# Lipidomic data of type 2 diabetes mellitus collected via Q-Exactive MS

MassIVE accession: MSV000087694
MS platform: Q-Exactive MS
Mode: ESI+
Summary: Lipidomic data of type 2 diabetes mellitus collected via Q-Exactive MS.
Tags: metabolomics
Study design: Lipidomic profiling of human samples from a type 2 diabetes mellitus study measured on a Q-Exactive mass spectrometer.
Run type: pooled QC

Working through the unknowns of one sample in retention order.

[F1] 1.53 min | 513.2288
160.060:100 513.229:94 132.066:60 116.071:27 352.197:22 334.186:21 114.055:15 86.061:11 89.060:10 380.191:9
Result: Tentative composition C20H37N2O13+.
Fragment ions: m/z 513.229 precursor; m/z 352.197 C15H30NO8+ loss of C5H7NO5; m/z 160.060 C6H10NO4+; m/z 132.066 C5H10NO3+; m/z 116.071 C5H10NO2+; m/z 114.055 C5H8NO2+; m/z 89.060 C4H9O2+; m/z 86.061 C4H8NO+

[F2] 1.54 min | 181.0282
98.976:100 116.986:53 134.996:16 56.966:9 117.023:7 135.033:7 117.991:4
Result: Likely inorganic or metal-containing ion.

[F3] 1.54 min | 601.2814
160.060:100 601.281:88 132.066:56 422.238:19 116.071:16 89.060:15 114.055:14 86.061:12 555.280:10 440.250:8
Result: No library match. No confident formula. Low-mass fragments fit 132.066 C5H10NO3+, 116.071 C5H10NO2+, 114.055 C5H8NO2+, 89.060 C4H9O2+, 86.061 C4H8NO+.

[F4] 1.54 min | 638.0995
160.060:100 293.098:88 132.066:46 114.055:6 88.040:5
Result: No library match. No confident formula. Low-mass fragments fit 132.066 C5H10NO3+, 114.055 C5H8NO2+, 88.040 C3H6NO2+.

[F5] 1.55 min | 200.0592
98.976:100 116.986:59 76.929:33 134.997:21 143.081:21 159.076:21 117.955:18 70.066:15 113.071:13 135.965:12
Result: Likely calcium adduct ion: CaC7H14NO3+.

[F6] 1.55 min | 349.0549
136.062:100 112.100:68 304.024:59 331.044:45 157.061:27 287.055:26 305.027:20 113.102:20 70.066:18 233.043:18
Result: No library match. No confident formula. Mass differences fit H2O to 331.044. Low-mass fragments fit 157.061 C6H9N2O3+, 136.062 C5H6N5+.

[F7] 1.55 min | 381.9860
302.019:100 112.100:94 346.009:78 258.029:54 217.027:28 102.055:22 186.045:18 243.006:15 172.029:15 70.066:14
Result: Likely iron adduct ion: FeC13H12NO9+.

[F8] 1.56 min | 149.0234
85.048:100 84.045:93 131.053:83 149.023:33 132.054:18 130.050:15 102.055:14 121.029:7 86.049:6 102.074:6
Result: Ion formula C8H5O3+; adduct and structure open. Some main peaks are unassigned, so the spectrum may be mixed.

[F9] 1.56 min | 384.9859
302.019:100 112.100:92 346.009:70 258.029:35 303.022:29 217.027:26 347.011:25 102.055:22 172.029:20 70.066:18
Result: Likely iron adduct ion: FeC13H13O10+.

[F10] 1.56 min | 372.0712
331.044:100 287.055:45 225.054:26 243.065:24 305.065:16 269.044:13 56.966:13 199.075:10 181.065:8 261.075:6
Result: Likely calcium adduct ion: CaC12H18N3O8+.

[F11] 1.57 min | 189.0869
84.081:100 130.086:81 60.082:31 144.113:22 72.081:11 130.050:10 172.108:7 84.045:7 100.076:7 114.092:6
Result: C7H13N2O4+; most likely C7H12N2O4 as [M+H]+. No structure assigned.
Fragment ions: m/z 130.086 C6H12NO2+ loss of CHNO2; m/z 130.050 C5H8NO3+ loss of C2H5NO; m/z 114.092 C6H12NO+ loss of CHNO3; m/z 100.076 C5H10NO+ loss of C2H3NO3; m/z 84.081 C5H10N+ loss of C2H3NO4; m/z 84.045 C4H6NO+ loss of C3H7NO3; m/z 72.081 C4H10N+ loss of C3H3NO4; m/z 60.082 C3H10N+ loss of C4H3NO4
Structure candidates for C7H12N2O4 [M+H]+, most likely first: Aceglutamide, CC(=O)NC(CCC(N)=O)C(=O)O 0.08; 2-(methyliminomethylamino)pentanedioic acid, CN=CNC(CCC(=O)O)C(=O)O 0.03; something else 0.89

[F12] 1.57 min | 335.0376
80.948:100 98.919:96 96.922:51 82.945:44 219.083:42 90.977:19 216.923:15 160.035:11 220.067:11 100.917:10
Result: Likely inorganic or metal-containing ion.

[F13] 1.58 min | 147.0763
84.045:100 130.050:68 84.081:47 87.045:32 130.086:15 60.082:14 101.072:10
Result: [M+H]+ of C5H10N2O3, probably Glutamine, NC(=O)CCC(N)C(=O)O.
Fragment ions: m/z 130.050 C5H8NO3+ loss of NH3; m/z 101.072 C4H9N2O+ loss of CH2O2; m/z 87.045 C4H7O2+ loss of CH4N2O; m/z 84.045 C4H6NO+ loss of CH5NO2; m/z 60.082 C3H10N+ loss of C2HNO3
Structure candidates for C5H10N2O3 [M+H]+, most likely first: Glutamine, NC(=O)CCC(N)C(=O)O 0.88; something else 0.12

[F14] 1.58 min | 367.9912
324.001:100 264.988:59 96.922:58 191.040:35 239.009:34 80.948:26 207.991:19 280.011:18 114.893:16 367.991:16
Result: Likely iron adduct ion: FeC9H14NO11+. This scan alone may not settle the call.

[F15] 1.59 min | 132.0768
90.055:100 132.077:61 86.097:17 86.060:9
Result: [M+H]+ of C4H9N3O2, probably Creatine, CN(CC(=O)O)C(=N)N.
Fragment ions: m/z 132.077 precursor; m/z 90.055 C3H8NO2+ loss of CH2N2
Structure candidates for C4H9N3O2 [M+H]+, most likely first: Creatine, CN(CC(=O)O)C(=N)N 0.89; something else 0.11
